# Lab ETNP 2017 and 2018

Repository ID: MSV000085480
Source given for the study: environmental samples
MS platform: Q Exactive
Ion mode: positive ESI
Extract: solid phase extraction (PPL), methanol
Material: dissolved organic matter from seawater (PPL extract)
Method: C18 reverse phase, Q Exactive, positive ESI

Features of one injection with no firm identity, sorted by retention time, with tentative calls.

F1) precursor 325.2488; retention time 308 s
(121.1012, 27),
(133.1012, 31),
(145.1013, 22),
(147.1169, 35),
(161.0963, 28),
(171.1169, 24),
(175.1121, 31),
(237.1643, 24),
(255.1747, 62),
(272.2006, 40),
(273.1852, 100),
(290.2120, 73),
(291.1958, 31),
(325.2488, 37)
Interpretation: Tentative composition C18H33N2O3+. This spectrum alone may not be enough to confirm it. Estimated probability 0.65.
Peak assignments: 325.2488 = C18H33N2O3+ precursor; 290.2120 = C18H28NO2+ (H2O + NH3 lost); 272.2006 = C18H26NO+ (2 H2O + NH3 lost); 175.1121 = C12H15O+; 171.1169 = C13H15+; 161.0963 = C11H13O+; 147.1169 = C11H15+; 145.1013 = C11H13+; 133.1012 = C10H13+

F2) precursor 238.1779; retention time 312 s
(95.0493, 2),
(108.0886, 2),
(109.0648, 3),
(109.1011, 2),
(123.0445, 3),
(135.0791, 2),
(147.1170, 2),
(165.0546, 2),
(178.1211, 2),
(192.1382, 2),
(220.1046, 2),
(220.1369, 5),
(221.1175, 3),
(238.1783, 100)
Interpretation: The ion is C12H25NNaO2+. Another ion of the same compound would help confirm this.

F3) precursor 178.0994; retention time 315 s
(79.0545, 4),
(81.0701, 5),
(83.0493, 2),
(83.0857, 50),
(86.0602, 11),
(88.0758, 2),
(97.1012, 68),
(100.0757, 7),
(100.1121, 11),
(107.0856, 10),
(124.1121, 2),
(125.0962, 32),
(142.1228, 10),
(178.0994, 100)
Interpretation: Tentatively 8-chlorooctanamide, NC(=O)CCCCCCCCl (C8H16ClNO, [M+H]+). Estimated probability 0.64.
Peak assignments: 178.0994 = C8H17ClNO+ precursor; 142.1228 = C8H16NO+ (HCl lost); 100.1121 = C6H14N+ (C2H3ClO lost); 100.0757 = C5H10NO+ (C3H7Cl lost); 97.1012 = C7H13+ (CH4ClNO lost); 86.0602 = C4H8NO+ (C4H9Cl lost); 83.0857 = C6H11+ (C2H6ClNO lost); 81.0701 = C6H9+ (C2H8ClNO lost); 79.0545 = C6H7+ (C2H10ClNO lost)
Possible structures for C8H16ClNO [M+H]+ (probability): 64% 8-chlorooctanamide, NC(=O)CCCCCCCCl; 36% other

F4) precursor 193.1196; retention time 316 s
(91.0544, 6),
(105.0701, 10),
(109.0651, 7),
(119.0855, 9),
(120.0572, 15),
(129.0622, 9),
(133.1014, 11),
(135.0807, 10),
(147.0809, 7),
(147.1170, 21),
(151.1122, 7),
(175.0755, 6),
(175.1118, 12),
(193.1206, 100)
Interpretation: The ion is C10H18NaO2+. Another ion of the same compound would help confirm this.

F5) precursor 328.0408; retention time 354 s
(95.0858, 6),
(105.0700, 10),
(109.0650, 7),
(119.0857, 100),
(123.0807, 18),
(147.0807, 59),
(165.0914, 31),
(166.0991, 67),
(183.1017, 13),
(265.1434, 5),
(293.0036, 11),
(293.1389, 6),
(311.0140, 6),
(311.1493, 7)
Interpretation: Neutral losses: H2O + NH3 to 293.0036. Small ions: 123.0807 C8H11O+, 119.0857 C9H11+, 109.0650 C7H9O+, 105.0700 C8H9+, 95.0858 C7H11+. Formula candidates: C14H15ClNO4S+ (score 0.38, explains 87%).

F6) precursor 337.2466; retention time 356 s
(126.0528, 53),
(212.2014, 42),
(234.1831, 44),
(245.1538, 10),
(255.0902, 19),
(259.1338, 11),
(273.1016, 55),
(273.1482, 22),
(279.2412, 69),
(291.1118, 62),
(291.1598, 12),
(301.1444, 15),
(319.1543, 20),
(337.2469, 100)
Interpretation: No confident match or formula.

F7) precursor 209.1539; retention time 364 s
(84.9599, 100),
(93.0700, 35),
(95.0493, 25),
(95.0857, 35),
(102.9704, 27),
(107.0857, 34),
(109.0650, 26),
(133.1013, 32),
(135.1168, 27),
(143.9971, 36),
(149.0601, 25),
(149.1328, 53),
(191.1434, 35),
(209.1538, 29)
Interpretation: Ion C13H21O2+, likely [M+H]+ of C13H20O2; structure open. Estimated probability 0.80.
Peak assignments: 209.1538 = C13H21O2+ precursor; 191.1434 = C13H19O+ (H2O lost); 149.1328 = C11H17+ (C2H4O2 lost); 135.1168 = C10H15+ (C3H6O2 lost); 133.1013 = C10H13+ (C3H8O2 lost); 109.0650 = C7H9O+; 107.0857 = C8H11+; 95.0857 = C7H11+; 95.0493 = C6H7O+; 93.0700 = C7H9+
Possible structures for C13H20O2 [M+H]+ (probability): 17% CC(=O)C=CC12OC1(C)CCCC2(C)C; 4% hydroxy-beta-ionone, CC(=O)C=CC1=C(C)CC(O)CC1(C)C; 79% other

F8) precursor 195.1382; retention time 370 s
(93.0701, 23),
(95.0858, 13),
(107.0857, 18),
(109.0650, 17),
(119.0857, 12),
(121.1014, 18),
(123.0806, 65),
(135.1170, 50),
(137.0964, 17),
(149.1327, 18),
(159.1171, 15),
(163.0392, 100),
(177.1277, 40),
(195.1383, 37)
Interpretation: The ion is C12H19O2+. Estimated probability 0.99.
Peak assignments: 195.1383 = C12H19O2+ precursor; 177.1277 = C12H17O+ (H2O lost); 159.1171 = C12H15+ (2 H2O lost); 149.1327 = C11H17+ (CH2O2 lost); 137.0964 = C9H13O+ (C3H6O lost); 135.1170 = C10H15+ (C2H4O2 lost); 123.0806 = C8H11O+ (C4H8O lost); 119.0857 = C9H11+ (C3H8O2 lost); 109.0650 = C7H9O+ (C5H10O lost); 107.0857 = C8H11+ (C4H8O2 lost); 95.0858 = C7H11+; 93.0701 = C7H9+

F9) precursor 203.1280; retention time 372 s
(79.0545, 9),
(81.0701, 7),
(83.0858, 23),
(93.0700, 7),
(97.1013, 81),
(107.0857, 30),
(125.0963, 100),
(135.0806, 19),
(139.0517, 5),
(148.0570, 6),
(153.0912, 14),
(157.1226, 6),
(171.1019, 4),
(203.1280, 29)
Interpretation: Tentatively COC(=O)CCCCCCCC(=O)O or a related isomer (C10H18O4, [M+H]+). Estimated probability 0.52.
Peak assignments: 203.1280 = C10H19O4+ precursor; 157.1226 = C9H17O2+ (CH2O2 lost); 153.0912 = C9H13O2+ (CH6O2 lost); 135.0806 = C9H11O+ (CH8O3 lost); 125.0963 = C8H13O+ (C2H6O3 lost); 107.0857 = C8H11+ (C2H8O4 lost); 97.1013 = C7H13+; 93.0700 = C7H9+; 83.0858 = C6H11+; 81.0701 = C6H9+; 79.0545 = C6H7+
Possible structures for C10H18O4 [M+H]+ (probability): 39% COC(=O)CCCCCCCC(=O)O; 9% Sebacic acid, O=C(O)CCCCCCCCC(=O)O; 52% other

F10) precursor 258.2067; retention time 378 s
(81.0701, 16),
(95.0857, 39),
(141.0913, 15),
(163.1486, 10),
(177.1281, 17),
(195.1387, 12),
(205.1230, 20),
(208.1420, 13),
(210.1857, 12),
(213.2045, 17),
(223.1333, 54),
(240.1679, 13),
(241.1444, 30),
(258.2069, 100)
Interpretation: The ion is C14H28NO3+. Estimated probability 0.95.
Peak assignments: 258.2069 = C14H28NO3+ precursor; 210.1857 = C13H24NO+ (CH4O2 lost); 195.1387 = C12H19O2+ (C2H9NO lost); 177.1281 = C12H17O+ (C2H11NO2 lost); 163.1486 = C12H19+ (C2H9NO3 lost); 141.0913 = C8H13O2+; 95.0857 = C7H11+; 81.0701 = C6H9+

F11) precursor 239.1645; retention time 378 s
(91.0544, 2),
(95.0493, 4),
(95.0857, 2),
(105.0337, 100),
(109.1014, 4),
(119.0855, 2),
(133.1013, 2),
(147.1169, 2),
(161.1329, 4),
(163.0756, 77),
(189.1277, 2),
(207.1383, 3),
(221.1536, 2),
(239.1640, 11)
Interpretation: Ion C14H23O3+, likely [M+H]+ of C14H22O3; structure open. Estimated probability 0.83.
Peak assignments: 239.1640 = C14H23O3+ precursor; 105.0337 = C7H5O+; 95.0493 = C6H7O+

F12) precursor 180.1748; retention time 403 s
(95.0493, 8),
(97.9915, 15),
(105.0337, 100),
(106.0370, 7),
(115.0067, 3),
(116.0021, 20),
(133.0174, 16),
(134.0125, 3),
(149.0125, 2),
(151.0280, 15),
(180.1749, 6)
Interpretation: The ion is C12H22N+. May be an in-source fragment. Some main peaks are unassigned, so the spectrum may be mixed.

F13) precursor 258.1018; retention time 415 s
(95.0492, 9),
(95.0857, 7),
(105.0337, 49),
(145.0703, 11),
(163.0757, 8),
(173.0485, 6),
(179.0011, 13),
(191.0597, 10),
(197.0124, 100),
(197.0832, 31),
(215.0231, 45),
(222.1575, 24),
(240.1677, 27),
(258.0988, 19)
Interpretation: Small ions: 95.0857 C7H11+, 95.0492 C6H7O+.

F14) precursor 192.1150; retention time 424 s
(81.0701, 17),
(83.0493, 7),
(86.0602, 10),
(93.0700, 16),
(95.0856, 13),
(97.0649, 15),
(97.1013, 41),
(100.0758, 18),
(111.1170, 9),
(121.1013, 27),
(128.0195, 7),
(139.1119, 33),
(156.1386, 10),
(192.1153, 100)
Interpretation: Ion C9H19ClNO+, likely [M+H]+ of C9H18ClNO; structure open. Estimated probability 0.78.
Peak assignments: 192.1153 = C9H19ClNO+ precursor; 156.1386 = C9H18NO+ (HCl lost); 111.1170 = C8H15+ (CH4ClNO lost); 100.0758 = C5H10NO+ (C4H9Cl lost); 97.1013 = C7H13+ (C2H6ClNO lost); 97.0649 = C6H9O+ (C3H10ClN lost); 95.0856 = C7H11+ (C2H8ClNO lost); 93.0700 = C7H9+ (C2H10ClNO lost); 86.0602 = C4H8NO+; 83.0493 = C5H7O+; 81.0701 = C6H9+
Possible structures for C9H18ClNO [M+H]+ (probability): 44% 9-chlorononanamide, NC(=O)CCCCCCCCCl; 56% other

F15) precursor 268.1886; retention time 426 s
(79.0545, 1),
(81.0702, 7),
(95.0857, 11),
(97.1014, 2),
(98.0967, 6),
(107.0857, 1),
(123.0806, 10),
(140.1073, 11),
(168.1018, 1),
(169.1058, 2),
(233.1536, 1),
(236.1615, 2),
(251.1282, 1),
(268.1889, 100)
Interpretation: Tentative composition C13H27NNaO3+. Another ion of the same compound would help confirm this. Estimated probability 0.87.
Peak assignments: 268.1889 = C13H27NNaO3+ precursor; 236.1615 = C12H23NNaO2+ (CH4O lost); 140.1073 = C8H14NO+; 123.0806 = C8H11O+; 107.0857 = C8H11+; 98.0967 = C6H12N+; 97.1014 = C7H13+; 95.0857 = C7H11+; 81.0702 = C6H9+; 79.0545 = C6H7+

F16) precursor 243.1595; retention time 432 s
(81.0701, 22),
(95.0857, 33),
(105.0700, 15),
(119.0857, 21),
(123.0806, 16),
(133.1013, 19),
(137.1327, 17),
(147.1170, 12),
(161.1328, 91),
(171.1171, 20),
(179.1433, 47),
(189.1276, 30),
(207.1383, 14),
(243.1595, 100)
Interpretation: Ion C13H23O4+, likely [M+H]+ of C13H22O4; structure open. Estimated probability 0.97.
Peak assignments: 243.1595 = C13H23O4+ precursor; 207.1383 = C13H19O2+ (2 H2O lost); 189.1276 = C13H17O+ (3 H2O lost); 179.1433 = C12H19O+ (CH2O2 + H2O lost); 171.1171 = C13H15+ (H8O4 lost); 161.1328 = C12H17+ (CH6O4 lost); 147.1170 = C11H15+ (C2H8O4 lost); 137.1327 = C10H17+; 133.1013 = C10H13+; 123.0806 = C8H11O+; 119.0857 = C9H11+; 105.0700 = C8H9+; 95.0857 = C7H11+; 81.0701 = C6H9+

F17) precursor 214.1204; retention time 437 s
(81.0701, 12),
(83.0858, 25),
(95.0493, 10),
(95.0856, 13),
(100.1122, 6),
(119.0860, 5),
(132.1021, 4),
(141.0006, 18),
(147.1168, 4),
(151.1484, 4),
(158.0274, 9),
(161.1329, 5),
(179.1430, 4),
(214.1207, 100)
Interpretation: Tentative composition C12H17NNaO+. Another ion of the same compound would help confirm this. Estimated probability 0.69.
Peak assignments: 214.1207 = C12H17NNaO+ precursor; 161.1329 = C12H17+ (NNaO lost); 147.1168 = C11H15+ (CH2NNaO lost); 119.0860 = C9H11+ (C3H6NNaO lost); 100.1122 = C6H14N+; 95.0856 = C7H11+; 95.0493 = C6H7O+; 83.0858 = C6H11+; 81.0701 = C6H9+

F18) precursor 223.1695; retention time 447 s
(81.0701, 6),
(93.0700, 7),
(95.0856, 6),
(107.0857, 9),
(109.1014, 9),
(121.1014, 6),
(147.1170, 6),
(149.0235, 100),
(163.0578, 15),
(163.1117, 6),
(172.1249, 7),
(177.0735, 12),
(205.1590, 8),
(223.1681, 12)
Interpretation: Ion C14H23O2+, likely [M+H]+ of C14H22O2; structure open. Some main peaks are unassigned, so the spectrum may be mixed.

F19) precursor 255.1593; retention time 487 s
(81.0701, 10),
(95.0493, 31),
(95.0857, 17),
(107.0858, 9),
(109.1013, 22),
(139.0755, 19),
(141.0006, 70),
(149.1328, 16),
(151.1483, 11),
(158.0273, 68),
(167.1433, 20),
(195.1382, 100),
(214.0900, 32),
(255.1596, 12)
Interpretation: Ion C14H23O4+, likely [M+H]+ of C14H22O4; structure open. Estimated probability 0.86.
Peak assignments: 255.1596 = C14H23O4+ precursor; 195.1382 = C12H19O2+ (C2H4O2 lost); 167.1433 = C11H19O+ (C3H4O3 lost); 151.1483 = C11H19+; 149.1328 = C11H17+; 139.0755 = C8H11O2+; 109.1013 = C8H13+; 107.0858 = C8H11+; 95.0857 = C7H11+; 95.0493 = C6H7O+; 81.0701 = C6H9+

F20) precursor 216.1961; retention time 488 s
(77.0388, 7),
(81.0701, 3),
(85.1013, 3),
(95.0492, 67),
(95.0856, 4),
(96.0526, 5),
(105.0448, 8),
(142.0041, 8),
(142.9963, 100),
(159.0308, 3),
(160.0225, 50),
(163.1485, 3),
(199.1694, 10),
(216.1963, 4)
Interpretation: Tentative composition C12H26NO2+. Some main peaks are unassigned, so the spectrum may be mixed.

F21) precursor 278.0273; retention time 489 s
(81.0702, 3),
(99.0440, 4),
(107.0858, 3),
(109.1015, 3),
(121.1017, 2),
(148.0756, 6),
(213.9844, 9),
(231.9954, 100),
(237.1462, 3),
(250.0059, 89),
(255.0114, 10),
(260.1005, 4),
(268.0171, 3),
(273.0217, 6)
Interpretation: Reads as metal adduct ion. Estimated probability 0.59.

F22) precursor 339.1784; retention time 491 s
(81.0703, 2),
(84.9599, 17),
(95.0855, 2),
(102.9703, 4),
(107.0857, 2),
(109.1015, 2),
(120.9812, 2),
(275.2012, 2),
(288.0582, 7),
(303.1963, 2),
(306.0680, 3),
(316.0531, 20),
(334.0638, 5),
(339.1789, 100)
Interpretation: Tentative composition C16H28NaO6+. Another ion of the same compound would help confirm this.

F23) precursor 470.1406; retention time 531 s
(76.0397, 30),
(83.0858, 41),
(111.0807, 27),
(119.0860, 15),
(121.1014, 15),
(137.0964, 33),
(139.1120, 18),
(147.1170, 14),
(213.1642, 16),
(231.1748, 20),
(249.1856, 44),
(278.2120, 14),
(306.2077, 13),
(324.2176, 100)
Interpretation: Small ions: 147.1170 C11H15+, 139.1120 C9H15O+, 137.0964 C9H13O+, 119.0860 C9H11+, 111.0807 C7H11O+, 83.0858 C6H11+, 76.0397 C2H6NO2+.

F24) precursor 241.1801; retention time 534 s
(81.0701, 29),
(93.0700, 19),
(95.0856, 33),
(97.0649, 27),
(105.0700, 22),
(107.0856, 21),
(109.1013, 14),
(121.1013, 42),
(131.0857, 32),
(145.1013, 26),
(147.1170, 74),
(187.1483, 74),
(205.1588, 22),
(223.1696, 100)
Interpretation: Tentatively the lipid FA 14:2;O (C14H24O3, [M+H]+). Estimated probability 0.51.
Peak assignments: 223.1696 = C14H23O2+ (H2O lost); 205.1588 = C14H21O+ (2 H2O lost); 187.1483 = C14H19+ (3 H2O lost); 147.1170 = C11H15+ (C3H10O3 lost); 145.1013 = C11H13+ (C3H12O3 lost); 131.0857 = C10H11+; 109.1013 = C8H13+; 107.0856 = C8H11+; 105.0700 = C8H9+; 97.0649 = C6H9O+; 95.0856 = C7H11+; 93.0700 = C7H9+; 81.0701 = C6H9+

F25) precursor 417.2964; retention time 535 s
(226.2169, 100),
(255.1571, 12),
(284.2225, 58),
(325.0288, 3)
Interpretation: Formula candidates: C21H41N2O6+ (score 0.72, explains 68%). The first would be C21H40N2O6 as [M+H]+. Assuming C21H41N2O6+: main product ions: 284.2225 C16H30NO3+, 226.2169 C14H28NO+.

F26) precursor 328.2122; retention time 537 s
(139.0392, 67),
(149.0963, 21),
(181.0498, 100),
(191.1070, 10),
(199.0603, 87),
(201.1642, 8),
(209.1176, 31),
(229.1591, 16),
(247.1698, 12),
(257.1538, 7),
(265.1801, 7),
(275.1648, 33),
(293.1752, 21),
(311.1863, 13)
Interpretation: Ion C17H30NO5+, likely [M+NH4]+ of C17H26O5; structure open. Estimated probability 0.94.
Peak assignments: 311.1863 = C17H27O5+ (NH3 lost); 293.1752 = C17H25O4+ (H2O + NH3 lost); 275.1648 = C17H23O3+ (2 H2O + NH3 lost); 265.1801 = C16H25O3+ (CH5NO2 lost); 257.1538 = C17H21O2+ (H9NO3 lost); 247.1698 = C16H23O2+ (CH7NO3 lost); 229.1591 = C16H21O+ (CH9NO4 lost); 209.1176 = C12H17O3+; 201.1642 = C15H21+; 199.0603 = C9H11O5+; 149.0963 = C10H13O+; 139.0392 = C7H7O3+

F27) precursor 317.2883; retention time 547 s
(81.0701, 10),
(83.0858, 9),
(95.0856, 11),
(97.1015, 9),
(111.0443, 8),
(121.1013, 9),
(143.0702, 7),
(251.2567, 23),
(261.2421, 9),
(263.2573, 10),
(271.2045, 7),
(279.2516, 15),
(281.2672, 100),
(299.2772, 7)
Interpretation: The ion is C18H38NO3+. What was isolated is the M+1 isotope of that ion.

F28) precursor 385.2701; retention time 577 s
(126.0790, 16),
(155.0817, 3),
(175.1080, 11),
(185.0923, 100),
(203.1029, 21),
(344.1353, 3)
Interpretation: Tentative composition C20H37N2O5+. Another ion of the same compound would help confirm this. Estimated probability 0.83.
Peak assignments: 203.1029 = C8H15N2O4+; 185.0923 = C8H13N2O3+; 175.1080 = C7H15N2O3+

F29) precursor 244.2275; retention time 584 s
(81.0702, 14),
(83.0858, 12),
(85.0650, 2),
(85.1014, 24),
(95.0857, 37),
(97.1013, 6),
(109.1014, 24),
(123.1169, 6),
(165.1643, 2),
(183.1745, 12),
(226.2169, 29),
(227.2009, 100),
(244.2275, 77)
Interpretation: Tentatively N-lauroylethanolamine, CCCCCCCCCCCC(=O)NCCO or a related isomer (C14H29NO2, [M+H]+). Estimated probability 0.52.
Peak assignments: 244.2275 = C14H30NO2+ precursor; 227.2009 = C14H27O2+ (NH3 lost); 226.2169 = C14H28NO+ (H2O lost); 183.1745 = C12H23O+ (C2H7NO lost); 123.1169 = C9H15+; 109.1014 = C8H13+; 97.1013 = C7H13+; 95.0857 = C7H11+; 85.1014 = C6H13+; 83.0858 = C6H11+; 81.0702 = C6H9+
Possible structures for C14H29NO2 [M+H]+ (probability): 52% N-lauroylethanolamine, CCCCCCCCCCCC(=O)NCCO; 11% N-(3-hydroxypropyl)undecanamide, CCCCCCCCCCC(=O)NCCCO; 5% 2-aminoethyl dodecanoate, CCCCCCCCCCCC(=O)OCCN; 32% other
